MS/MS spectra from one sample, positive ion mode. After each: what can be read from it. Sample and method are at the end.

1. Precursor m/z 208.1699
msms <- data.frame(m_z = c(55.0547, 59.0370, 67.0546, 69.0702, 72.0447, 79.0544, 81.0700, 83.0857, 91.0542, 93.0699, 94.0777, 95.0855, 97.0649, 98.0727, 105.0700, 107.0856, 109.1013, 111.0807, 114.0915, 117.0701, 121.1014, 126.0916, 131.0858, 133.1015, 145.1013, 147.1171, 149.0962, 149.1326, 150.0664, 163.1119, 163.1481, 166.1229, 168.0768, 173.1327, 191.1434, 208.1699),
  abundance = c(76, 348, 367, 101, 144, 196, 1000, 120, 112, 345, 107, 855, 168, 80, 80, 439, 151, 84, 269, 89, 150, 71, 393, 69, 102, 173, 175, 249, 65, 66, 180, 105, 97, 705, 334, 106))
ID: Neutral losses: NH3 to 191.1434, H2O + NH3 to 173.1327, CH3NO to 163.1481, C3H9N to 149.0962. Fragments: 173.1327 C13H17+, 95.0855 C7H11+, 81.0700 C6H9+. Tentatively the lipid FA 13:3 amide (C13H21NO, [M+H]+). RT = 416 s

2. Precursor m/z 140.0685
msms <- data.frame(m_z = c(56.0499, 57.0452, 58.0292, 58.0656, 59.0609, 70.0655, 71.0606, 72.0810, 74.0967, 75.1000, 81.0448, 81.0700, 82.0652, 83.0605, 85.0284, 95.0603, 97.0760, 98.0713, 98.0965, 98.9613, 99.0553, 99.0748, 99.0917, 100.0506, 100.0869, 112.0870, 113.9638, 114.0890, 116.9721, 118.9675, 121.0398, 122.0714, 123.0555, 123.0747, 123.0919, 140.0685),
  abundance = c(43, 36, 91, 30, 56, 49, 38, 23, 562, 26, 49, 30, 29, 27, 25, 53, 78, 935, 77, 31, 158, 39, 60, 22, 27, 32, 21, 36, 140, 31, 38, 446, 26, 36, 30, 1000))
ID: Fragments with one fitting formula: 99.0553 C4H7N2O+, 98.0713 C4H8N3+, 95.0603 C5H7N2+, 81.0448 C4H5N2+, 70.0655 C4H8N+, 59.0609 C2H7N2+, 58.0292 C2H4NO+. RT = 420 s

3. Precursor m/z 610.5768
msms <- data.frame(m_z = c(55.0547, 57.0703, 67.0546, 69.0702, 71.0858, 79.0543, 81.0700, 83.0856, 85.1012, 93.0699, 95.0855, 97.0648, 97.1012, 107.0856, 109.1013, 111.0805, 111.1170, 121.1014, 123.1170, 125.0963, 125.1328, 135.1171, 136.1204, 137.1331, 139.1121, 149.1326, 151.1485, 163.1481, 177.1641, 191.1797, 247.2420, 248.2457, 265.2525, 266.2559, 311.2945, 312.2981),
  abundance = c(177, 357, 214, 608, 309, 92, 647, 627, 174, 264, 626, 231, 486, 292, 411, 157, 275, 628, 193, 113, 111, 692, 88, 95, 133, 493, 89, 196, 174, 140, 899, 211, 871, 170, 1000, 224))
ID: Fragments: 311.2945 C20H39O2+, 247.2420 C18H31+. [M+NH4]+ of C38H72O4; a weak lead is 2-[(Z)-octadec-9-enoyl]oxyethyl octadecanoate, CCCCCCCCC=CCCCCCCCC(=O)OCCOC(=O)CCCCCCCCCCCCCCCCC or something close to it. RT = 424 s

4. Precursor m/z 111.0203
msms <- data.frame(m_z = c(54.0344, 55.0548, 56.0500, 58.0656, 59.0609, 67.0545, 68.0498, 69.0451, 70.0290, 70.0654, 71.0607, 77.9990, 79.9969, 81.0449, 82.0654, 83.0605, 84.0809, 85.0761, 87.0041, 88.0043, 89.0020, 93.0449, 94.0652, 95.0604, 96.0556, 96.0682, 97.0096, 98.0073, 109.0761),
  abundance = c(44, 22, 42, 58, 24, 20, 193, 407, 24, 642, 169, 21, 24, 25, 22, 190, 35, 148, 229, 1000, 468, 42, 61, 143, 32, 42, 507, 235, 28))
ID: Unknown. RT = 418 s

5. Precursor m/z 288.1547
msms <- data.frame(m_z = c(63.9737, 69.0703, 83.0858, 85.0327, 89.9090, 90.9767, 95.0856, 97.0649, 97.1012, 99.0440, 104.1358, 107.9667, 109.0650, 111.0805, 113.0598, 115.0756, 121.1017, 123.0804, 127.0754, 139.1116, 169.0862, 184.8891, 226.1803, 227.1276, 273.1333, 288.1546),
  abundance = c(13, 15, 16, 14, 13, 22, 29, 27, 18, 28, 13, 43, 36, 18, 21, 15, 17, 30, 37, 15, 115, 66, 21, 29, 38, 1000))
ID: Fragments with one fitting formula: 169.0862 C9H13O3+, 127.0754 C7H11O2+, 123.0804 C8H11O+, 113.0598 C6H9O2+, 109.0650 C7H9O+, 99.0440 C5H7O2+, 97.0649 C6H9O+, 95.0856 C7H11+. RT = 423 s

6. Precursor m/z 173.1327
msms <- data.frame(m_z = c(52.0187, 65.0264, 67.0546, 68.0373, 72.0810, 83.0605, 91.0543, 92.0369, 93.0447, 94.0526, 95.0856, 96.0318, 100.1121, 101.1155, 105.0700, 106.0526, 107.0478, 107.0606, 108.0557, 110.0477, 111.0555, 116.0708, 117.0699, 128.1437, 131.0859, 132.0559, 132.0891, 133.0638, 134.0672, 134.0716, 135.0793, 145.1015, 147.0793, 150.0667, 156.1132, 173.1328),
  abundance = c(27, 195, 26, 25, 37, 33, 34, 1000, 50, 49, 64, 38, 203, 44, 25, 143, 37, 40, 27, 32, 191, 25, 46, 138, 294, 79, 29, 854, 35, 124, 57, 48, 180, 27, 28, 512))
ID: Neutral losses: C3H6 to 131.0859. Tentative composition C13H17+. This ion alone may not settle the call. Much of the strong signal is not assigned to this ion. RT = 418 s

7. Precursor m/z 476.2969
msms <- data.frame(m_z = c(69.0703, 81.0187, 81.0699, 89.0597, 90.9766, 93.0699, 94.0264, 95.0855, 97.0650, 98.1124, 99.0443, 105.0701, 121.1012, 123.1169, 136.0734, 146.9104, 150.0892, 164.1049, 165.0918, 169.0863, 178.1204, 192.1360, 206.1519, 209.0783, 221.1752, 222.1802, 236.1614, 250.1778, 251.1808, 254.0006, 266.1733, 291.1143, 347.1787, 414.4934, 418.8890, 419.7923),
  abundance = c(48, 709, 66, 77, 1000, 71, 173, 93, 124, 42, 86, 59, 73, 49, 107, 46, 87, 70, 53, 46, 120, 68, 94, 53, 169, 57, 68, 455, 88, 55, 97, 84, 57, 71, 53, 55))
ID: Fragments with one fitting formula: 121.1012 C9H13+, 105.0701 C8H9+, 99.0443 C5H7O2+, 97.0650 C6H9O+, 95.0855 C7H11+, 93.0699 C7H9+, 89.0597 C4H9O2+, 81.0699 C6H9+. RT = 423 s

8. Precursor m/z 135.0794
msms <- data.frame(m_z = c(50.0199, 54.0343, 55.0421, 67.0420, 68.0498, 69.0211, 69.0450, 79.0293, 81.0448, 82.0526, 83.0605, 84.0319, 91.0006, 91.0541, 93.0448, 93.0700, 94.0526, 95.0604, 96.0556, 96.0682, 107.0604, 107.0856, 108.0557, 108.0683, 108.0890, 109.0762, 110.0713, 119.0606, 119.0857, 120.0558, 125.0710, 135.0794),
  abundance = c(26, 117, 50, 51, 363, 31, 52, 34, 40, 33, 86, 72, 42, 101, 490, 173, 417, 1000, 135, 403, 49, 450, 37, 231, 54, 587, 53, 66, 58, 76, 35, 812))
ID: Neutral losses: HCN to 108.0683, CO to 107.0856, C2H2O to 93.0700. Fragments with one fitting formula: 120.0558 C6H6N3+, 107.0856 C8H11+, 96.0556 C4H6N3+, 95.0604 C5H7N2+, 93.0700 C7H9+, 93.0448 C5H5N2+, 91.0541 C7H7+, 68.0498 C4H6N+. RT = 416 s

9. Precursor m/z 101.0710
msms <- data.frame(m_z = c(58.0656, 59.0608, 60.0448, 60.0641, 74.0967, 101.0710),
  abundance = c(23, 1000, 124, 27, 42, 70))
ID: Neutral losses: C2H2O to 59.0608. Peaks explained: 60.0448 C2H6NO+, 59.0608 C2H7N2+. Ion C4H9N2O+, likely [M+H]+ of C4H8N2O; structure open. RT = 418 s.
Possible structures for C4H8N2O [M+H]+ (probability): N-(1-aminoethylidene)acetamide, CC(=O)N=C(C)N (0.20); N-(methyliminomethyl)acetamide, CN=CNC(C)=O (0.05); none of these (0.75)

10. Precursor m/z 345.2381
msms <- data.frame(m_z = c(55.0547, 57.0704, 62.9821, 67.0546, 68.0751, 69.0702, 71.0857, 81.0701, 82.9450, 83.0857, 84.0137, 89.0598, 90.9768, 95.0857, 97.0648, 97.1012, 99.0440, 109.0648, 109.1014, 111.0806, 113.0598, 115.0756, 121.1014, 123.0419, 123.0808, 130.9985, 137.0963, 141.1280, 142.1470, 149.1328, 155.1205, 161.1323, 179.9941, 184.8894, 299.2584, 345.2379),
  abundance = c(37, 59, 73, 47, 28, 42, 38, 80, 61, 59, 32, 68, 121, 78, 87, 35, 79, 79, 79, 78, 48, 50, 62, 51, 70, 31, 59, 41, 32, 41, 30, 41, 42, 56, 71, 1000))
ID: Fragments with one fitting formula: 123.0808 C8H11O+, 111.0806 C7H11O+, 109.1014 C8H13+, 109.0648 C7H9O+, 99.0440 C5H7O2+, 97.0648 C6H9O+, 95.0857 C7H11+, 81.0701 C6H9+. RT = 422 s

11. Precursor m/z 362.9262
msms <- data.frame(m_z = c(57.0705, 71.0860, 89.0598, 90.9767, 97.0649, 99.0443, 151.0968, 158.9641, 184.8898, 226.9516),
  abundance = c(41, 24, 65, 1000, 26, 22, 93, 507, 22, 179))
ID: Likely salt cluster ion: C5H5O10Na6+. RT = 412 s

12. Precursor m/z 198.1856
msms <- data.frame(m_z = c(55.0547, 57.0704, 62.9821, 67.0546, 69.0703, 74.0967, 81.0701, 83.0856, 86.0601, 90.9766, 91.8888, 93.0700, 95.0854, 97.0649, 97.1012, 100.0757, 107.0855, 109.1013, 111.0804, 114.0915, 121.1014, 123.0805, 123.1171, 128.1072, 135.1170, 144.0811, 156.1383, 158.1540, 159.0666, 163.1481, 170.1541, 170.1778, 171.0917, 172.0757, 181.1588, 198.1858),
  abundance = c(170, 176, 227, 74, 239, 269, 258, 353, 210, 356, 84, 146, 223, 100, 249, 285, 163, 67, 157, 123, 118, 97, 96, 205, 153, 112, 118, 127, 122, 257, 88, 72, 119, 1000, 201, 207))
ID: Neutral losses: NH3 to 181.1588, H2O + NH3 to 163.1481, C3H6 to 156.1383. Fragment formulas: 100.0757 C5H10NO+, 83.0856 C6H11+, 81.0701 C6H9+, 74.0967 C4H12N+. Ion C12H24NO+, likely [M+H]+ of C12H23NO; structure open. RT = 413 s

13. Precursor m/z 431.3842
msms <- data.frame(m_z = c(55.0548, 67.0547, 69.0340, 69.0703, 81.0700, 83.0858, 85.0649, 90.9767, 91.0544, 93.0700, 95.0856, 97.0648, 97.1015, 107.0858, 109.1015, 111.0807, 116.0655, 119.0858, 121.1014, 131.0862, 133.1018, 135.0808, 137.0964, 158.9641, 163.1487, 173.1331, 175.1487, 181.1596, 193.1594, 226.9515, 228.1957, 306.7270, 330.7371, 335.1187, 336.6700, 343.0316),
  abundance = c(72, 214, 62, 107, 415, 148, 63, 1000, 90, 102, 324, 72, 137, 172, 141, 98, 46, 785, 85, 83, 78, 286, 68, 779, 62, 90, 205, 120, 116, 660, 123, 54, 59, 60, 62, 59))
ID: Fragments with one fitting formula: 135.0808 C9H11O+, 119.0858 C9H11+, 109.1015 C8H13+, 107.0858 C8H11+, 95.0856 C7H11+, 83.0858 C6H11+, 81.0700 C6H9+, 67.0547 C5H7+. RT = 418 s

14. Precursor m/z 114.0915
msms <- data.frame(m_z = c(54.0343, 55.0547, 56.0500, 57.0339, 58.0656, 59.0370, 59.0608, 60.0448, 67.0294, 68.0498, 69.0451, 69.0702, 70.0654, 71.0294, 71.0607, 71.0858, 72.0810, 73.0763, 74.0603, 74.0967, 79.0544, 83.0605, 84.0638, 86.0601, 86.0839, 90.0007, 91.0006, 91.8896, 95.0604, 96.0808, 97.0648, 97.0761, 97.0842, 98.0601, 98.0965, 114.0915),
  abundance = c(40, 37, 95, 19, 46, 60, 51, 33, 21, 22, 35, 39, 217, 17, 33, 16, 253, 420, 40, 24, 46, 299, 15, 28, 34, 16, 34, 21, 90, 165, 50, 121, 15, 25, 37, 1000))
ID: Neutral losses: NH3 to 97.0648, H2O to 96.0808, H2O + NH3 to 79.0544, C2H2O to 72.0810. Fragments: 72.0810 C4H10N+, 70.0654 C4H8N+. Ion formula C6H12NO+; adduct and structure open. Possibly formed in the source. RT = 415 s

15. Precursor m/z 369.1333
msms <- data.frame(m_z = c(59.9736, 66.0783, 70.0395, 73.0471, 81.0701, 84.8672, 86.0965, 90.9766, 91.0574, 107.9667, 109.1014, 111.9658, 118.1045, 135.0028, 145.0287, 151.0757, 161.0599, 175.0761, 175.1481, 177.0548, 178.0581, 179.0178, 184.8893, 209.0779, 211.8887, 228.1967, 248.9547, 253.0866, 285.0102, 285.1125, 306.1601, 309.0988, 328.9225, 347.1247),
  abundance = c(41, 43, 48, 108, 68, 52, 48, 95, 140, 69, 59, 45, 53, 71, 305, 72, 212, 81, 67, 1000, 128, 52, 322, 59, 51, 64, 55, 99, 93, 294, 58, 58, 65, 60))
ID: Fragment formulas: 285.1125 C17H17O4+, 177.0548 C10H9O3+, 145.0287 C9H5O2+. Tentatively curcumin, COc1cc(C=CC(=O)CC(=O)C=Cc2ccc(O)c(OC)c2)ccc1O (C21H20O6, [M+H]+). RT = 415 s.
Possible structures for C21H20O6 [M+H]+ (probability): curcumin, COc1cc(C=CC(=O)CC(=O)C=Cc2ccc(O)c(OC)c2)ccc1O (0.52); COc1ccc(C=CC(=O)CC(=O)C=Cc2cccc(O)c2OC)cc1O (0.22); none of these (0.26)

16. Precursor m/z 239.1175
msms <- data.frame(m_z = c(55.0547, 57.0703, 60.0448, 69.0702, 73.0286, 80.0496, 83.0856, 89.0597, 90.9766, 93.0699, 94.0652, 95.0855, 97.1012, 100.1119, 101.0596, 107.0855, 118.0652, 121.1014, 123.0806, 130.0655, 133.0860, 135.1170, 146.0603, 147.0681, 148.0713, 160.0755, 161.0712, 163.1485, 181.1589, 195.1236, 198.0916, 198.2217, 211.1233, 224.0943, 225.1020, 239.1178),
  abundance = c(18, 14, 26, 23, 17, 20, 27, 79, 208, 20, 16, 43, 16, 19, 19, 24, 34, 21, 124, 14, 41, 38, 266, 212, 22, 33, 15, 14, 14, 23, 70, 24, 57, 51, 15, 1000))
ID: Neutral losses: CO to 211.1233. Tentative composition C15H15N2O+. This spectrum alone may not be enough to confirm it. RT = 416 s

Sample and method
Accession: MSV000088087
